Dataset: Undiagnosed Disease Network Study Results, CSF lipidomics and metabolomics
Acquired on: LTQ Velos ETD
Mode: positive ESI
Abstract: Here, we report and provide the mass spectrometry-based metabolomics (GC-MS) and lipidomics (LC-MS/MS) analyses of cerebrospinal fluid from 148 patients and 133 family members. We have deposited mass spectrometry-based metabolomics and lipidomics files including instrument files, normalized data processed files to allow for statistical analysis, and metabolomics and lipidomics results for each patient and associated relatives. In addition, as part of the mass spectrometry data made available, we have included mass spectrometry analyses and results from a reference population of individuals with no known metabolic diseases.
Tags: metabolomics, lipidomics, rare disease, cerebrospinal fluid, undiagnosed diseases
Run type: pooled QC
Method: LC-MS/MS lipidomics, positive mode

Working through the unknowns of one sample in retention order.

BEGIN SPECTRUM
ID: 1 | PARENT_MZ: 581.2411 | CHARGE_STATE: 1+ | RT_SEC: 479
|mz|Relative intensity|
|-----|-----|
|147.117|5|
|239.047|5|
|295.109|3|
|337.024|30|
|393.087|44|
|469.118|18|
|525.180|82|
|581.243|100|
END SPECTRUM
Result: Tentative formulas, best first: C23H42NaO15+, score 0.27. Neutral losses: C4H8 to 525.180. Low-mass fragments fit 147.117 C11H15+.

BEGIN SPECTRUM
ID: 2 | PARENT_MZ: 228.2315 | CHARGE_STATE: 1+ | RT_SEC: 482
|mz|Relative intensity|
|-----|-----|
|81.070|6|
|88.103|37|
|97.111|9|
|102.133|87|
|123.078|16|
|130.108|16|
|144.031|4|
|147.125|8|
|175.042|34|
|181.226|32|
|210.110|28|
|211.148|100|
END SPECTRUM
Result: Tentative composition C14H30NO+. A better scan would help confirm this. Some main peaks are unassigned, so the spectrum may be mixed.

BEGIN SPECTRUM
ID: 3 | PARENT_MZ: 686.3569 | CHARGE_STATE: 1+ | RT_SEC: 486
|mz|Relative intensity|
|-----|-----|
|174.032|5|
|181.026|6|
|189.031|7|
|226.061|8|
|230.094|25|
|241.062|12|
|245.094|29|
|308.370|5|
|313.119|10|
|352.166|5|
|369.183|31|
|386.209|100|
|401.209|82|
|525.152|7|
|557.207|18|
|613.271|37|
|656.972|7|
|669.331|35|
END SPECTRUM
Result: Neutral losses: NH3 to 669.331.

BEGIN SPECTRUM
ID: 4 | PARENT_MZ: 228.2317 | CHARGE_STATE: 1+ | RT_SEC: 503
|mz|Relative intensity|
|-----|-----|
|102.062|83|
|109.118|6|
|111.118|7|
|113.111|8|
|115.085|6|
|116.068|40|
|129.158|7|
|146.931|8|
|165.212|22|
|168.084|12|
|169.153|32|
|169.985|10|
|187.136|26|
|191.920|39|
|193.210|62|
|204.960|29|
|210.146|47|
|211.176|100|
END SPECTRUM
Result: Tentative composition C14H30NO+. A better scan would help confirm this. Some main peaks are unassigned, so the spectrum may be mixed.

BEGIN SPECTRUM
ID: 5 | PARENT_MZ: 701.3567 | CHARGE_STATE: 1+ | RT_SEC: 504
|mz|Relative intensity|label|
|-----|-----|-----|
|189.031|15|C7H10O4P+|
|241.063|23|C11H14O4P+|
|245.094|39|C11H18O4P+|
|301.157|3||
|401.209|100|C20H34O6P+|
|402.213|7||
END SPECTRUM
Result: Tentative composition C35H59O10P2+.

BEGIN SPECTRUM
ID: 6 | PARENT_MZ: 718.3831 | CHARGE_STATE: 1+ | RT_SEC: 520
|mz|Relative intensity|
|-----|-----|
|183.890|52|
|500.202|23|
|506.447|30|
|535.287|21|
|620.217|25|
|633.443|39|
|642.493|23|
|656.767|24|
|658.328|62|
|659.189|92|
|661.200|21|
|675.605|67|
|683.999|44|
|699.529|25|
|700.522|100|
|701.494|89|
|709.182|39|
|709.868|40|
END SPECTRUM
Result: Tentative composition C35H62NO10P2+. This ion alone may not settle the call. Some main peaks are unassigned, so the spectrum may be mixed.

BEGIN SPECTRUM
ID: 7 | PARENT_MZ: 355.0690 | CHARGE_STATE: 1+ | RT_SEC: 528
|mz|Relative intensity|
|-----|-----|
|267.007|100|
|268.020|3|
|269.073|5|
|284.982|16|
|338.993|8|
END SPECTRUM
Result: Likely siloxane background ion. A better scan would help confirm this.

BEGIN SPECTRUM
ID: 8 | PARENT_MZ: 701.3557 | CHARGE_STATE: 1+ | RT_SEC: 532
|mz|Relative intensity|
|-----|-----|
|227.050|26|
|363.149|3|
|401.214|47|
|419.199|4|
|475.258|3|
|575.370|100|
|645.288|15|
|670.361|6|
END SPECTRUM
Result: Tentative composition C35H59O10P2+. A better scan would help confirm this.

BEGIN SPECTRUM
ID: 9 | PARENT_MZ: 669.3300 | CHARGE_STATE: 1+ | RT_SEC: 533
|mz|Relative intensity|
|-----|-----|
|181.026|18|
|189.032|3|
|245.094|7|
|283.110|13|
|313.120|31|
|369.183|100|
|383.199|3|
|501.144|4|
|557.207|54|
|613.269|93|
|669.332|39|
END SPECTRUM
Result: Tentative formulas, best first: C34H55O9P2+, score 0.26. Neutral losses: C4H8 to 613.269.

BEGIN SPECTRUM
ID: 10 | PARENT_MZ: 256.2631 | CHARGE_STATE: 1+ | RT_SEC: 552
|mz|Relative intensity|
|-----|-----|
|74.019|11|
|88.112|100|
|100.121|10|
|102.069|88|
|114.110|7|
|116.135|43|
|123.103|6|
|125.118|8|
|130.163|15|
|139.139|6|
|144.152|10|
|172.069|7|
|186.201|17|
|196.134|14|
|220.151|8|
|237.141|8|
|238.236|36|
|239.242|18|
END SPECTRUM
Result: Tentative composition C16H34NO+.

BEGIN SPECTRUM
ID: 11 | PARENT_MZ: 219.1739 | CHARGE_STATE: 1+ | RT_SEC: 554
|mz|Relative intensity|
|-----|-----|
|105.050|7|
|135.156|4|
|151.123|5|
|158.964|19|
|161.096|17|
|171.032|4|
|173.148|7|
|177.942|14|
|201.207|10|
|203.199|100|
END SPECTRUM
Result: Tentative composition C15H23O+. A better scan would help confirm this. Some main peaks are unassigned, so the spectrum may be mixed.

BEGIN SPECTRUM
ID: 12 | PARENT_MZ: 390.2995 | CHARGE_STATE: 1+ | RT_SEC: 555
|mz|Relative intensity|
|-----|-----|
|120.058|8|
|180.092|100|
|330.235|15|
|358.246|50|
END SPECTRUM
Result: Tentative composition C24H40NO3+.

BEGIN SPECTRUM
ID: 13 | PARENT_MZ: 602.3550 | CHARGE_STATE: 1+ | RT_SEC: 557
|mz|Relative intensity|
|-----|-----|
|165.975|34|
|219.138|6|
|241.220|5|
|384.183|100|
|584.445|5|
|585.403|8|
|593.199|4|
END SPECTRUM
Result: Ion formula C34H49N3NaO5+; adduct and structure open. A better scan would help confirm this.

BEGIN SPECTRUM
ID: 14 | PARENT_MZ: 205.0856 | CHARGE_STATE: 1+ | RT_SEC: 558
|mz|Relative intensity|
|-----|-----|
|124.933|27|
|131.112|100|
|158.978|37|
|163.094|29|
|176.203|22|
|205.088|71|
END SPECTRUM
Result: Tentative composition C12H13O3+.

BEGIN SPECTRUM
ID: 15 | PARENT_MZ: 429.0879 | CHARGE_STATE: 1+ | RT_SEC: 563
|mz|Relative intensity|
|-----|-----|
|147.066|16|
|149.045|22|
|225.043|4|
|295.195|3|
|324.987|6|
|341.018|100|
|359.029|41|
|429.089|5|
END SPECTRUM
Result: Likely siloxane background ion.

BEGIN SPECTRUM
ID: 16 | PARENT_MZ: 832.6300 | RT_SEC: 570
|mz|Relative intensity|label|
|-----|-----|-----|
|97.101|8|C7H13+|
|111.117|6|C8H15+|
|117.091|15|C6H13O2+|
|131.070|7|C6H11O3+|
|133.086|100|C6H13O3+|
|161.117|3||
|175.097|5|C8H15O4+|
|177.112|34|C8H17O4+|
|221.138|5|C10H21O5+|
|313.310|4|C20H41O2+|
END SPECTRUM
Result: Tentatively CCCCCCCCCCCCCCCCOCCOCCOCCOCCOCCOCCOCCOCCOCCOCCOCCOCCOCCO or a related isomer (C42H86O14, [M+NH4]+). Likely class: Organooxygen compounds.
Chance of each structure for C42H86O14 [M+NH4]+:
CCCCCCCCCCCCCCCCOCCOCCOCCOCCOCCOCCOCCOCCOCCOCCOCCOCCOCCO 56%
something else 44%

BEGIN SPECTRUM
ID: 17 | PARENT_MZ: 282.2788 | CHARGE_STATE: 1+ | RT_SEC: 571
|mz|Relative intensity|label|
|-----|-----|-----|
|95.085|7|C7H11+|
|97.101|11|C7H13+|
|100.076|5|C5H10NO+|
|109.101|6|C8H13+|
|111.117|8|C8H15+|
|114.091|9|C6H12NO+|
|121.101|7|C9H13+|
|125.096|5|C8H13O+|
|128.107|7|C7H14NO+|
|135.117|10|C10H15+|
|142.123|5|C8H16NO+|
|149.133|9|C11H17+|
|156.138|4|C9H18NO+|
|163.148|7||
|177.164|4||
|247.242|32|C18H31+|
|265.253|26|C18H33O+|
|282.279|100|C18H36NO+ precursor|
END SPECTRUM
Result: Tentatively the lipid FA 18:1 amide (C18H35NO, [M+H]+).

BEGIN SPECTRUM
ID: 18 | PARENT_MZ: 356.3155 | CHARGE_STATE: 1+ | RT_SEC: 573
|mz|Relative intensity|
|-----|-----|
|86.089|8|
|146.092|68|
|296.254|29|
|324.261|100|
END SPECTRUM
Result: Tentative composition C21H42NO3+. Some main peaks are unassigned, so the spectrum may be mixed.

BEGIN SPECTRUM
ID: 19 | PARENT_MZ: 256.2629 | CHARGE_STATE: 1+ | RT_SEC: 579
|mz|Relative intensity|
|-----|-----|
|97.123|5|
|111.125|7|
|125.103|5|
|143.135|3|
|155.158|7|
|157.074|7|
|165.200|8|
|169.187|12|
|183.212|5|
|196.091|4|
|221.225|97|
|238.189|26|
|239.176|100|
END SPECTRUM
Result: Tentative composition C16H34NO+. A better scan would help confirm this. Some main peaks are unassigned, so the spectrum may be mixed.

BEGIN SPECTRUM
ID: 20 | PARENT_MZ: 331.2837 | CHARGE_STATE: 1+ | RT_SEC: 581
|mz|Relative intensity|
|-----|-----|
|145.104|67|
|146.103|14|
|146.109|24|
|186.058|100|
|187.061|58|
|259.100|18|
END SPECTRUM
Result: Tentative composition C19H39O4+. A better scan would help confirm this.

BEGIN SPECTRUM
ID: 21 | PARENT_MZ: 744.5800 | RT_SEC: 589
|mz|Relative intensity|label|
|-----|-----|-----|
|97.101|8|C7H13+|
|111.117|5|C8H15+|
|117.091|12|C6H13O2+|
|131.070|5|C6H11O3+|
|133.086|100|C6H13O3+|
|175.096|4|C8H15O4+|
|177.112|32|C8H17O4+|
|184.073|3||
|221.138|6|C10H21O5+|
|313.310|6|C20H41O2+|
END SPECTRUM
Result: Tentatively CCCCCCCCCCCCCCCCOCCOCCOCCOCCOCCOCCOCCOCCOCCOCCOCCO or a related isomer (C38H78O12, [M+NH4]+). Likely class: Organooxygen compounds. A better scan would help confirm this.
Chance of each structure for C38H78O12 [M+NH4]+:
CCCCCCCCCCCCCCCCOCCOCCOCCOCCOCCOCCOCCOCCOCCOCCOCCO 53%
something else 47%

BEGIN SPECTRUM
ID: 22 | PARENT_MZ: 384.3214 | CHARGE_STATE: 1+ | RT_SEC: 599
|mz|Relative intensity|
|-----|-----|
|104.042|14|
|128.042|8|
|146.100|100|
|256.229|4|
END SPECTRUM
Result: Ion formula C21H42N3O3+; adduct and structure open. A better scan would help confirm this.

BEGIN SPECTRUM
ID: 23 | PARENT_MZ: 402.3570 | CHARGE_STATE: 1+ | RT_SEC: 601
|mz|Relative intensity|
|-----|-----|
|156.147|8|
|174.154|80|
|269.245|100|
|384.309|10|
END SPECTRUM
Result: Ion formula C23H48NO4+; adduct and structure open. A better scan would help confirm this.

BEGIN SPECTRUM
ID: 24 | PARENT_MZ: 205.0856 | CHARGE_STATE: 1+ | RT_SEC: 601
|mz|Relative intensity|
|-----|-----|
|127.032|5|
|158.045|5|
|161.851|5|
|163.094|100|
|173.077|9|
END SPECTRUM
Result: Tentative composition C12H13O3+.

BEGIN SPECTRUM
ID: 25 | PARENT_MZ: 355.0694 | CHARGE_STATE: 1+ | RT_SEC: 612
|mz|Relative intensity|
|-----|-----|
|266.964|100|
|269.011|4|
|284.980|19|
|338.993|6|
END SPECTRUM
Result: Likely inorganic or metal-containing ion.
